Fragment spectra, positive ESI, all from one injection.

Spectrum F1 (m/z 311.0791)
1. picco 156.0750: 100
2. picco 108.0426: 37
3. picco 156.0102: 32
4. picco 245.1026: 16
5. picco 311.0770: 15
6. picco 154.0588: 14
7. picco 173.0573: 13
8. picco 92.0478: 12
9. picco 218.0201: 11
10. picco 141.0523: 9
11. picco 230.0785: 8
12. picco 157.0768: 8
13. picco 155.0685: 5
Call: Main product ions: 245.1026 C12H13N4O2+, 156.0750 C6H10N3O2+, 156.0102 C6H6NO2S+. [M+H]+ of C12H14N4O4S, probably Sulfadimethoxine, COc1cc(NS(=O)(=O)c2ccc(N)cc2)nc(OC)n1. Class: Benzene and substituted derivatives. Observed at 3.8 min.
Ranked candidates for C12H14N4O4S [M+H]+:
- Sulfadimethoxine, COc1cc(NS(=O)(=O)c2ccc(N)cc2)nc(OC)n1 (0.78)
- sulphamoprine, COc1cc(OC)nc(NS(=O)(=O)c2ccc(N)cc2)n1 (0.09)
- Sulfadoxine, COc1ncnc(NS(=O)(=O)c2ccc(N)cc2)c1OC (0.05)
- none of these (0.08)

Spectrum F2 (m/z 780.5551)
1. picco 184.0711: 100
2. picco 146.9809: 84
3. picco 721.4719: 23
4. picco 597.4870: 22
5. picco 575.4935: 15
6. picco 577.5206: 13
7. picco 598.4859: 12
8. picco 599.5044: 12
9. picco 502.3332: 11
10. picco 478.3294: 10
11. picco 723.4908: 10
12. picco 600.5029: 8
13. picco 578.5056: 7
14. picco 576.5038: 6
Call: Fragment formulas: 723.4908 C39H73NaO8P+, 721.4719 C39H71NaO8P+, 577.5206 C37H69O4+. Tentative composition C42H80NNaO8P+. Class: Glycerophospholipids. Observed at 6.1 min.

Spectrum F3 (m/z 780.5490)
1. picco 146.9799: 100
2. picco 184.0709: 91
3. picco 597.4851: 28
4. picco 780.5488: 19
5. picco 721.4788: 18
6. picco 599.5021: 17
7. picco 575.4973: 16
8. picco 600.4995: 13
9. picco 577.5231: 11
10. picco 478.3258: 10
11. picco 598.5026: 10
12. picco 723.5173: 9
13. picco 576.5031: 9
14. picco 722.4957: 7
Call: Precursor loses C3H9N to 721.4788. Fragments: 721.4788 C41H70O8P+, 600.4995 C38H66NO4+, 599.5021 C39H67O4+, 478.3258 C24H49NO6P+. Tentative composition C44H79NO8P+. Class: Glycerophospholipids. Observed at 6.1 min.

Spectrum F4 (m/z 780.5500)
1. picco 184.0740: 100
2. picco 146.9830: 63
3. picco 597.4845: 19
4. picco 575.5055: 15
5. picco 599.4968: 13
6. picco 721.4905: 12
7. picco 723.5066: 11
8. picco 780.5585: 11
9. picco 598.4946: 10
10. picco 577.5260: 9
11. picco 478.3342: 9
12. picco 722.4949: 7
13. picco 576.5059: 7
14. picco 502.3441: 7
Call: Fragment formulas: 577.5260 C34H74O4P+, 575.5055 C37H67O4+. A weak lead: PC 36:5, C44H78NO8P, [M+H]+. Observed at 6.4 min.

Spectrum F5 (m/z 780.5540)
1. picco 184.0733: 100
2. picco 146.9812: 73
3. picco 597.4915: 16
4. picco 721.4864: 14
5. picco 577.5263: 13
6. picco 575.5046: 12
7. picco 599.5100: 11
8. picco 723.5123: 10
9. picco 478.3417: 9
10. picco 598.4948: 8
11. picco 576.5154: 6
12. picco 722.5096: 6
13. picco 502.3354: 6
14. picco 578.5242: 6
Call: Tentative composition C42H80NNaO8P+. Class: Glycerophospholipids. Observed at 6.5 min.

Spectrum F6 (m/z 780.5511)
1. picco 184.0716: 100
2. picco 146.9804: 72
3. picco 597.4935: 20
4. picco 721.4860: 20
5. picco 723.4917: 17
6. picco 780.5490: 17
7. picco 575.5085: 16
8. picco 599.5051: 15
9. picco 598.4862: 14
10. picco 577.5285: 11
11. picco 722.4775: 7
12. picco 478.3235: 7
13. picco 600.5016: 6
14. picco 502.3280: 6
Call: Assigned ions: 723.4917 C39H73NaO8P+, 722.4775 C38H70NNaO8P+, 599.5051 C39H67O4+. Tentative composition C42H80NNaO8P+. Class: Glycerophospholipids. Observed at 6.6 min.

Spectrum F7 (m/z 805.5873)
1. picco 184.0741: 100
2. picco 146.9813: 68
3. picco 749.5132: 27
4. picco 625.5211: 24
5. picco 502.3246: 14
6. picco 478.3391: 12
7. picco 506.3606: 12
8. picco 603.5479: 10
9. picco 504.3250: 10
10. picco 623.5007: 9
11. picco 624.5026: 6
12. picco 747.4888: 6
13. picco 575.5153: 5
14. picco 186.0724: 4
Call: Precursor loses C6H12O6 to 625.5211. Main product ions: 749.5132 C42H74N2O7P+, 506.3606 C26H53NO6P+, 502.3246 C26H49NO6P+. A weak lead: SM 41:7;O3, C46H81N2O7P, [M+H]+. Observed at 6.9 min.

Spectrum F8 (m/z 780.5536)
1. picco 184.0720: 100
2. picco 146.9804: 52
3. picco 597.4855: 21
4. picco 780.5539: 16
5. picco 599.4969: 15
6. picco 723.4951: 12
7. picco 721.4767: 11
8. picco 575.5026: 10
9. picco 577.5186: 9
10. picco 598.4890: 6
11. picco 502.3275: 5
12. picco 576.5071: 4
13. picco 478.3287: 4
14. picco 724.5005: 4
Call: Precursor loses C3H9N to 721.4767. Fragments: 723.4951 C39H73NaO8P+, 721.4767 C39H71NaO8P+. Tentative composition C42H80NNaO8P+. Class: Glycerophospholipids. Observed at 7.2 min.

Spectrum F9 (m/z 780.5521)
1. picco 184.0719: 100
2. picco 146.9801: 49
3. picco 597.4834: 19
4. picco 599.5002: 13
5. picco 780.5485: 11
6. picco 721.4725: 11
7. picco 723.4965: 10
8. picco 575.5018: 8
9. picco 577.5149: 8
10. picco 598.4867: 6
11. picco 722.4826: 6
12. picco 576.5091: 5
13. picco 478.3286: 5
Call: Precursor loses C3H9N to 721.4725. Fragments: 723.4965 C39H73NaO8P+, 721.4725 C39H71NaO8P+. Tentative composition C42H80NNaO8P+. Class: Glycerophospholipids. Observed at 7.3 min.

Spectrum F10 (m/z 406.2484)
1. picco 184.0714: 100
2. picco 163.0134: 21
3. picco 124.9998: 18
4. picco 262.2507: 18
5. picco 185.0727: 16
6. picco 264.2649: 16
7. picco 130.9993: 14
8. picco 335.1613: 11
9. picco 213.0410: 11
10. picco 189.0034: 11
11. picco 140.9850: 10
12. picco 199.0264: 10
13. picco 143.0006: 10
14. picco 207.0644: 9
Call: No confident match or formula. Observed at 7.5 min.

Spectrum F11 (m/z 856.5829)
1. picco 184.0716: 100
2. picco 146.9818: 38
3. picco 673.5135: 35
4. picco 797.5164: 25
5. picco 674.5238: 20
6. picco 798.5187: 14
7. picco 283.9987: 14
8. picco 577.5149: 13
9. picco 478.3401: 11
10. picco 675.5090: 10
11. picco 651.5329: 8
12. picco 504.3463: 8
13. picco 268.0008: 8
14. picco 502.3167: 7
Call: Peaks explained: 797.5164 C47H74O8P+, 577.5149 C37H69O4+, 268.0008 C10H7NO6P+. Tentative composition C50H83NO8P+. Observed at 8.0 min.

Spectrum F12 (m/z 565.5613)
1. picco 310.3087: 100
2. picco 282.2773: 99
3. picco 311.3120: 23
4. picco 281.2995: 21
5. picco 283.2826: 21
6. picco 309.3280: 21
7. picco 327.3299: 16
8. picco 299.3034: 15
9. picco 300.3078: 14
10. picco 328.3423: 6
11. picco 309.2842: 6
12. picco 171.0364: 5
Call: Peaks explained: 310.3087 C20H40NO+, 282.2773 C18H36NO+. Likely N-[2-(hexadecanoylamino)ethyl]octadecanamide, CCCCCCCCCCCCCCCCCC(=O)NCCNC(=O)CCCCCCCCCCCCCCC or a close isomer (C36H72N2O2, [M+H]+). Class: Fatty Acyls. Observed at 9.2 min.
Ranked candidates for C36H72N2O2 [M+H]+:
- N-[2-(hexadecanoylamino)ethyl]octadecanamide, CCCCCCCCCCCCCCCCCC(=O)NCCNC(=O)CCCCCCCCCCCCCCC (0.73)
- none of these (0.27)

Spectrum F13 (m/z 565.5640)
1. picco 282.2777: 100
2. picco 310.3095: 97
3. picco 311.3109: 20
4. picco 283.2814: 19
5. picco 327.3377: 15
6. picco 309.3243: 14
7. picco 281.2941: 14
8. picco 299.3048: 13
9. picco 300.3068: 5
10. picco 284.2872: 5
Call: Peaks explained: 327.3377 C20H43N2O+, 310.3095 C20H40NO+, 282.2777 C18H36NO+. Likely N-[2-(hexadecanoylamino)ethyl]octadecanamide, CCCCCCCCCCCCCCCCCC(=O)NCCNC(=O)CCCCCCCCCCCCCCC or a close isomer (C36H72N2O2, [M+H]+). Class: Fatty Acyls. Observed at 9.3 min.
Ranked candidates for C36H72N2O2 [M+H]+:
- N-[2-(hexadecanoylamino)ethyl]octadecanamide, CCCCCCCCCCCCCCCCCC(=O)NCCNC(=O)CCCCCCCCCCCCCCC (0.73)
- none of these (0.27)

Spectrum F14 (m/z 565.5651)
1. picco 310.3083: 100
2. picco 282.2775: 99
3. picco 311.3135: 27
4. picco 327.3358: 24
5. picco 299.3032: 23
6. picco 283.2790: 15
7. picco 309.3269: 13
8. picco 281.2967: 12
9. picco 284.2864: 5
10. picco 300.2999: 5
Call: Peaks explained: 327.3358 C20H43N2O+, 310.3083 C20H40NO+, 299.3032 C18H39N2O+, 282.2775 C18H36NO+. Likely N-[2-(hexadecanoylamino)ethyl]octadecanamide, CCCCCCCCCCCCCCCCCC(=O)NCCNC(=O)CCCCCCCCCCCCCCC or a close isomer (C36H72N2O2, [M+H]+). Class: Fatty Acyls. Observed at 9.3 min.
Ranked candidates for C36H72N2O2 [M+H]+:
- N-[2-(hexadecanoylamino)ethyl]octadecanamide, CCCCCCCCCCCCCCCCCC(=O)NCCNC(=O)CCCCCCCCCCCCCCC (0.73)
- none of these (0.27)

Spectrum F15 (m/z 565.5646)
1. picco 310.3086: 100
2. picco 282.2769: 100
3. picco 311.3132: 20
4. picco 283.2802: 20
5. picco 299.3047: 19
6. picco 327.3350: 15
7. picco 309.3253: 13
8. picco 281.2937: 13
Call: Peaks explained: 327.3350 C20H43N2O+, 310.3086 C20H40NO+, 299.3047 C18H39N2O+, 282.2769 C18H36NO+. Likely N-[2-(hexadecanoylamino)ethyl]octadecanamide, CCCCCCCCCCCCCCCCCC(=O)NCCNC(=O)CCCCCCCCCCCCCCC or a close isomer (C36H72N2O2, [M+H]+). Class: Fatty Acyls. Observed at 9.4 min.
Ranked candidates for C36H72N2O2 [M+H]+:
- N-[2-(hexadecanoylamino)ethyl]octadecanamide, CCCCCCCCCCCCCCCCCC(=O)NCCNC(=O)CCCCCCCCCCCCCCC (0.73)
- none of these (0.27)

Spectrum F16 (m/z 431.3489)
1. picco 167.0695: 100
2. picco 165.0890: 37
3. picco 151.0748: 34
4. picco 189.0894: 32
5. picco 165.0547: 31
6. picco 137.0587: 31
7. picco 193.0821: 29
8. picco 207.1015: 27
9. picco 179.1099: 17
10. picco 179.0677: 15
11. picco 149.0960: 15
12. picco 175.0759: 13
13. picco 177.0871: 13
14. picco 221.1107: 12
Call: Peaks explained: 167.0695 C9H11O3+, 165.0890 C10H13O2+, 151.0748 C9H11O2+. Likely formula C28H46O3 ([M+H]+, ion C28H47O3+). Observed at 9.8 min.
Ranked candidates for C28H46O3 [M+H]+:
- CC1=C(C)C2=C(CCC(C)(CCCC(C)CCCC(C)CCCC(C)C)O2)C(=O)C1=O (0.11)
- CC(=CCC1=C(O)C(C)=C(C)C(=O)C1=O)CCCC(C)CCCC(C)CCCC(C)C (0.06)
- Cc1c(O)cc2c(c1C)OC(C)(CCCC(C)CCCC(C)CCCC(C)C)CC2=O (0.05)
- Cc1c(O)cc2c(c1C=O)OC(C)(CCCC(C)CCCC(C)CCCC(C)C)CC2 (0.03)
- none of these (0.75)

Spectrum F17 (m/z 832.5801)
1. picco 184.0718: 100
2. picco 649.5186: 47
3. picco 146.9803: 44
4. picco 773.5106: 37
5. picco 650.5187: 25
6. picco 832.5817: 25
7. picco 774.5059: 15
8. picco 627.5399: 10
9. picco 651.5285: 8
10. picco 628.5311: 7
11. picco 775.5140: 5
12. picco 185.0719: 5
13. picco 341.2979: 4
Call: Precursor loses C3H9N to 773.5106. Fragment formulas: 774.5059 C42H74NNaO8P+, 773.5106 C43H75NaO8P+. Tentative composition C46H84NNaO8P+. Class: Glycerophospholipids. Observed at 9.9 min.

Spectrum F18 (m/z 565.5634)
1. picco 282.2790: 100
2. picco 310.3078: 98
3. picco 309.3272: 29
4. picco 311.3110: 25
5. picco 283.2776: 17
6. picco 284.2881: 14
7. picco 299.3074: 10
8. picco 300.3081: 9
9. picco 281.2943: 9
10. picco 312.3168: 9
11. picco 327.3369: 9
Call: Fragment formulas: 327.3369 C20H43N2O+, 310.3078 C20H40NO+, 309.3272 C20H41N2+, 299.3074 C18H39N2O+, 282.2790 C18H36NO+, 281.2943 C18H37N2+. Likely N-[2-(hexadecanoylamino)ethyl]octadecanamide, CCCCCCCCCCCCCCCCCC(=O)NCCNC(=O)CCCCCCCCCCCCCCC or a close isomer (C36H72N2O2, [M+H]+). Class: Fatty Acyls. Observed at 9.9 min.
Ranked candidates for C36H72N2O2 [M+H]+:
- N-[2-(hexadecanoylamino)ethyl]octadecanamide, CCCCCCCCCCCCCCCCCC(=O)NCCNC(=O)CCCCCCCCCCCCCCC (0.73)
- none of these (0.27)

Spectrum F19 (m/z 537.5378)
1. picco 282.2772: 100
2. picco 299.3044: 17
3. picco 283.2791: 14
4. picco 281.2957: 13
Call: Assigned ions: 299.3044 C18H39N2O+, 282.2772 C18H36NO+, 281.2957 C18H37N2+. Tentatively N-[2-(hexadecanoylamino)ethyl]hexadecanamide, CCCCCCCCCCCCCCCC(=O)NCCNC(=O)CCCCCCCCCCCCCCC or a related isomer (C34H68N2O2, [M+H]+). Class: Fatty Acyls. Observed at 11.2 min.
Ranked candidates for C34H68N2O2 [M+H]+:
- N-[2-(hexadecanoylamino)ethyl]hexadecanamide, CCCCCCCCCCCCCCCC(=O)NCCNC(=O)CCCCCCCCCCCCCCC (0.68)
- none of these (0.32)

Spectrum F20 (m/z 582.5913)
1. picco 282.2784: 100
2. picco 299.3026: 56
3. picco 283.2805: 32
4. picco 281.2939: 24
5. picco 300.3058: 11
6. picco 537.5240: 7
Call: Peaks explained: 299.3026 C18H39N2O+, 282.2784 C18H36NO+. Likely N-[2-(hexadecanoylamino)ethyl]octadecanamide, CCCCCCCCCCCCCCCCCC(=O)NCCNC(=O)CCCCCCCCCCCCCCC or a close isomer (C36H72N2O2, [M+NH4]+). Observed at 11.3 min.
Ranked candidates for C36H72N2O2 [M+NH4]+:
- N-[2-(hexadecanoylamino)ethyl]octadecanamide, CCCCCCCCCCCCCCCCCC(=O)NCCNC(=O)CCCCCCCCCCCCCCC (0.71)
- none of these (0.29)

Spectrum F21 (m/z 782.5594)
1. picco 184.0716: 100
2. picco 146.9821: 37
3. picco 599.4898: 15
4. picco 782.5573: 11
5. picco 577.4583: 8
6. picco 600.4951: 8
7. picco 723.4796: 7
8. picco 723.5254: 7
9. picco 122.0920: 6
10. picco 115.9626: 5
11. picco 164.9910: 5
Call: Fragment formulas: 600.4951 C36H67NNaO4+, 164.9910 C2H7NaO5P+, 122.0920 C6H13NNa+. Tentative composition C42H82NNaO8P+. Observed at 12.0 min.

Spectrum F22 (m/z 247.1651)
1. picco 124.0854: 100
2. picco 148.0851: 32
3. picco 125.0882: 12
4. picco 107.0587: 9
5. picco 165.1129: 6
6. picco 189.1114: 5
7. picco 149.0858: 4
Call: Assigned ions: 148.0851 C8H10N3+, 124.0854 C6H10N3+, 107.0587 C6H7N2+. Tentative composition C12H19N6+. Observed at 12.1 min.

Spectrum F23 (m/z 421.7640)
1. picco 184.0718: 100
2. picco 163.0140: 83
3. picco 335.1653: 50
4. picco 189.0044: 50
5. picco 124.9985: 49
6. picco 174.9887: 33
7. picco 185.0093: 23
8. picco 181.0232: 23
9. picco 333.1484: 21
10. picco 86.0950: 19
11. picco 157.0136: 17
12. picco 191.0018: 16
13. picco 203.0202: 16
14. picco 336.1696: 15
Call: By mass alone: 86.0950 C5H12N+. Observed at 12.2 min.

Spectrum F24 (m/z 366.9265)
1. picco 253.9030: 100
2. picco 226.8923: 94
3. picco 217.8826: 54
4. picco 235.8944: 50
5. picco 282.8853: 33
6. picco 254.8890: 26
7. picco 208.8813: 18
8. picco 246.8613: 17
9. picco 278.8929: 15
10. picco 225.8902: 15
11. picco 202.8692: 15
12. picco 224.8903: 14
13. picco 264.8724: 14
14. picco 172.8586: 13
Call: Likely inorganic or metal-containing ion. Observed at 12.3 min.

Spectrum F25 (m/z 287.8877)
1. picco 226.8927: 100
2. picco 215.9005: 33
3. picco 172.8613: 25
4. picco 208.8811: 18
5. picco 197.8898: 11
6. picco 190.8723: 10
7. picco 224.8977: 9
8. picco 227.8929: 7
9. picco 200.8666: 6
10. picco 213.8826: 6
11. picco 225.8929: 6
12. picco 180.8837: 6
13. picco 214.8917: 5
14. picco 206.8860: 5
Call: Likely inorganic or metal-containing ion. Observed at 12.4 min.

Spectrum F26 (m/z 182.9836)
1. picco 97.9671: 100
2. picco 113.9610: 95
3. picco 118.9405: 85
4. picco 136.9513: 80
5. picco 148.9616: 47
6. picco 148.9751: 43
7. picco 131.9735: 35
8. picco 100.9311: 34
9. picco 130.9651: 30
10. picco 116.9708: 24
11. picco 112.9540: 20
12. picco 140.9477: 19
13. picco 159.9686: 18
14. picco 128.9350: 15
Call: Likely inorganic or metal-containing ion. Observed at 12.4 min.

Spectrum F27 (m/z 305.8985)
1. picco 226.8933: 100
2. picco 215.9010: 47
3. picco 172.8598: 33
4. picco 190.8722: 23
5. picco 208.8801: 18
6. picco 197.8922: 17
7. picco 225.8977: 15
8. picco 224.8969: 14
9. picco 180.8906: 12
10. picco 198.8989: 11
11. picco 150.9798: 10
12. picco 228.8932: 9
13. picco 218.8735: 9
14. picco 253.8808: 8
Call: Likely inorganic or metal-containing ion. Observed at 12.5 min.

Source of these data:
Species: Homo sapiens
MS platform: maXis
Material: plasma
Dataset: S aureus infection biomarkers
